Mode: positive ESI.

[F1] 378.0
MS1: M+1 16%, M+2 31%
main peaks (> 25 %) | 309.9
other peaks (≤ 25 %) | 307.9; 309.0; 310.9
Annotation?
Ion formula probably C15H17Cl3N3O2+. What was isolated is the M+2 isotope of that ion. Elutes at 1925 s. Collision energy 35.

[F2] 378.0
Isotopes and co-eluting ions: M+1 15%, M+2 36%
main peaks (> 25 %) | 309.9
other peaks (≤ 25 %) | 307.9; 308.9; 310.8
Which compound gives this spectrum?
Ion formula probably C15H17Cl3N3O2+. What was isolated is the M+2 isotope of that ion. Elutes at 1931 s. Collision energy 35.

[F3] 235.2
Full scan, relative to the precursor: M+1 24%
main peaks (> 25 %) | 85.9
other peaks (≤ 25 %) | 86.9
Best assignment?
Ion formula probably C14H23N2O+. This spectrum alone may not be enough to confirm it. Elutes at 1935 s. Collision energy 35.

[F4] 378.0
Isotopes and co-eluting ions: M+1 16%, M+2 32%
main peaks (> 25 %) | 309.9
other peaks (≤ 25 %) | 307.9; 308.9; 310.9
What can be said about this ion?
Ion formula probably C15H17Cl3N3O2+. What was isolated is the M+2 isotope of that ion. Elutes at 1937 s. Collision energy 35.

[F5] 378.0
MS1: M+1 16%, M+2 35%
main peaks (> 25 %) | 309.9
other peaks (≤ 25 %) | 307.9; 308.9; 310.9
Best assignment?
Ion formula probably C15H17Cl3N3O2+. What was isolated is the M+2 isotope of that ion. Elutes at 1944 s. Collision energy 35.

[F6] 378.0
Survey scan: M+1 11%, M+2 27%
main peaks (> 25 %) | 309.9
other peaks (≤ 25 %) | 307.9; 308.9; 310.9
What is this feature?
Ion formula probably C15H17Cl3N3O2+. What was isolated is the M+2 isotope of that ion. Elutes at 1949 s. Collision energy 35.

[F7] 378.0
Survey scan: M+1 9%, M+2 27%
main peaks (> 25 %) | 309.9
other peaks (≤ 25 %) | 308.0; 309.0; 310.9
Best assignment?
Ion formula probably C15H17Cl3N3O2+. What was isolated is the M+2 isotope of that ion. Elutes at 1955 s. Collision energy 35.

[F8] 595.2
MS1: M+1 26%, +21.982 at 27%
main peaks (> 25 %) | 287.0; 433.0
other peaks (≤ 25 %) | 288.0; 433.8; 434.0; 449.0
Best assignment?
The ion is C27H31O15+. A better scan would help confirm this. Elutes at 1975 s. Collision energy 35.

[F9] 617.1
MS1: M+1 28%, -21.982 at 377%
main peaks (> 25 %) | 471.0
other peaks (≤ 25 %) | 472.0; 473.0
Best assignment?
The ion is C27H30NaO15+. This ion alone may not settle the call. (p = 0.96). Elutes at 1980 s. Collision energy 35.

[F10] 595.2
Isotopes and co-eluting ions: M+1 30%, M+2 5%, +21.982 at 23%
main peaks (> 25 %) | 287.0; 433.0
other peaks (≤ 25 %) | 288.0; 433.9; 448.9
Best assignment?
The ion is C27H31O15+. A better scan would help confirm this. Elutes at 1981 s. Collision energy 35.

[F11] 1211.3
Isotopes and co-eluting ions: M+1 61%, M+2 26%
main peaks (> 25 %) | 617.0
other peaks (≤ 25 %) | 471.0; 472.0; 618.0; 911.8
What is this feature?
Ion formula probably C54H60NaO30+. This spectrum alone may not be enough to confirm it. Elutes at 1983 s. Collision energy 35.

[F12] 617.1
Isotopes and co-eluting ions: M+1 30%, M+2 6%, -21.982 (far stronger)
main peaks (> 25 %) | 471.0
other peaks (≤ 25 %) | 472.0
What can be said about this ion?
The ion is C27H30NaO15+. This ion alone may not settle the call. Elutes at 1986 s. Collision energy 35.

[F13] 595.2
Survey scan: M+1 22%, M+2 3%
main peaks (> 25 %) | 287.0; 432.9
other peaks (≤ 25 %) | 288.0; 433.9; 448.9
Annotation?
The ion is C27H31O15+. A better scan would help confirm this. Elutes at 1993 s. Collision energy 35.

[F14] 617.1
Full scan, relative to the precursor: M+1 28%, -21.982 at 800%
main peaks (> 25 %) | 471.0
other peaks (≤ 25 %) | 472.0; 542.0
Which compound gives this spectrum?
The ion is C27H30NaO15+. This ion alone may not settle the call. Elutes at 1997 s. Collision energy 35.

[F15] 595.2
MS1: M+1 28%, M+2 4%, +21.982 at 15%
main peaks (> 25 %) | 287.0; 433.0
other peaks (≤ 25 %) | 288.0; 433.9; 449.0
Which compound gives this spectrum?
The ion is C27H31O15+. A better scan would help confirm this. Elutes at 1998 s. Collision energy 35.

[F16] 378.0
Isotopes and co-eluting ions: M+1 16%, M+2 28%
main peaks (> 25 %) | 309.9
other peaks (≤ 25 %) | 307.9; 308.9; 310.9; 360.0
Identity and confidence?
Ion formula probably C15H17Cl3N3O2+. What was isolated is the M+2 isotope of that ion. Elutes at 1999 s. Collision energy 35.

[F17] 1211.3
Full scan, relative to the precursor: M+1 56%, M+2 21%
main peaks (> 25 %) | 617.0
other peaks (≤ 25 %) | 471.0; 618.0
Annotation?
Ion formula probably C54H60NaO30+. This spectrum alone may not be enough to confirm it. Elutes at 2000 s. Collision energy 35.

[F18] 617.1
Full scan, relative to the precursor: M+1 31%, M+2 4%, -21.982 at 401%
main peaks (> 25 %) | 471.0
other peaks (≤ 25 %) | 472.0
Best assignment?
The ion is C27H30NaO15+. This ion alone may not settle the call. Elutes at 2003 s. Collision energy 35.

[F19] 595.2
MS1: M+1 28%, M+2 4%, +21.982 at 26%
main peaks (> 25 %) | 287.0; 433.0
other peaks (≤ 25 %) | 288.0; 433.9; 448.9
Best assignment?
The ion is C27H31O15+. A better scan would help confirm this. Elutes at 2004 s. Collision energy 35.

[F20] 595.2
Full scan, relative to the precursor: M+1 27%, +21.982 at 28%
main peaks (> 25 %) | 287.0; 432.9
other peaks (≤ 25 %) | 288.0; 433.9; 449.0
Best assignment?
Ion formula probably C27H31O15+. This spectrum alone may not be enough to confirm it. Elutes at 2011 s. Collision energy 35.

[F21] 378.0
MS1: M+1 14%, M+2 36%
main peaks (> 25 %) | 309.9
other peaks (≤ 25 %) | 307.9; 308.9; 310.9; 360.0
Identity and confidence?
Ion formula probably C15H17Cl3N3O2+. What was isolated is the M+2 isotope of that ion. Elutes at 2012 s. Collision energy 35.

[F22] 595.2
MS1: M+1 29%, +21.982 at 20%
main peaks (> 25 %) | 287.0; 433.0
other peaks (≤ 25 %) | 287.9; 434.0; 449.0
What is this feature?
The ion is C27H31O15+. A better scan would help confirm this. Elutes at 2017 s. Collision energy 35.

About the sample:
Study organism: Lotus japonicus
Acquired on: LTQ-FT (Thermo Fisher Scientific)
Sample: organism: Lotus japonicus; tissue: leaf; ecotype: MG-20
Title: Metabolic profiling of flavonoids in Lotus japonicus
